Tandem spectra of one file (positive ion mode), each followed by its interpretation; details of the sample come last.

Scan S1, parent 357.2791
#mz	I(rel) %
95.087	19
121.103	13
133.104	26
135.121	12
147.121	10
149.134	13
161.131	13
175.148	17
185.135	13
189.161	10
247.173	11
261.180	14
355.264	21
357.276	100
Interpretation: Low-mass fragments fit 149.134 C11H17+. No formula scored well. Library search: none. RT 304 s.

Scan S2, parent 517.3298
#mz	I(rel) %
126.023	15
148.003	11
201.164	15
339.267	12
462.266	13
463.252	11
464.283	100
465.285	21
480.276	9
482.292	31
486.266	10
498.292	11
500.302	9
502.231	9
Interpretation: Tentatively Taurodeoxycholic acid, CC(CCC(=O)NCCS(=O)(=O)O)C1CCC2C3CCC4CC(O)CCC4(C)C3CC(O)C12C or a related isomer (C26H45NO6S, [M+NH4]+). Estimated probability 0.56. RT 310 s.
Structure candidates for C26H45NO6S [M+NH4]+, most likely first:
  Taurodeoxycholic acid, CC(CCC(=O)NCCS(=O)(=O)O)C1CCC2C3CCC4CC(O)CCC4(C)C3CC(O)C12C (36%)
  CC(CCC(=O)NCCS(=O)(=O)O)C1CCC2C1C(C)CC1C2C(O)CC2CC(O)CCC21C (9%)
  CC(CCC(=O)NCCS(=O)(=O)O)C1CCC2C3C(O)CC4C(O)CCCC4(C)C3CCC12C (7%)
  none of these (48%)
Assigned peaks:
  464.283 C26H42NO4S+
  339.267 C19H35N2O3+
  201.164 C15H21+
  126.023 C2H8NO3S+

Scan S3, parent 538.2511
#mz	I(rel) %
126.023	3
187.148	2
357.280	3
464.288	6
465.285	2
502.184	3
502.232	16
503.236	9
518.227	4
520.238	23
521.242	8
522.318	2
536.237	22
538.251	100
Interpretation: Neutral losses: 2 H2O to 502.232. No formula scored well. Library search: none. RT 311 s.

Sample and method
Sample origin: Mus musculus
Instrument: maXis
Material: feces
Genotype: Cd8a knockout
Treatment: high-fat diet
Strain: C57Bl/6
Health: SI, NASH, obese, CD8KO
Extract: ethanol-water (9:1)
Time: 11 months
Antibiotics: none
Method: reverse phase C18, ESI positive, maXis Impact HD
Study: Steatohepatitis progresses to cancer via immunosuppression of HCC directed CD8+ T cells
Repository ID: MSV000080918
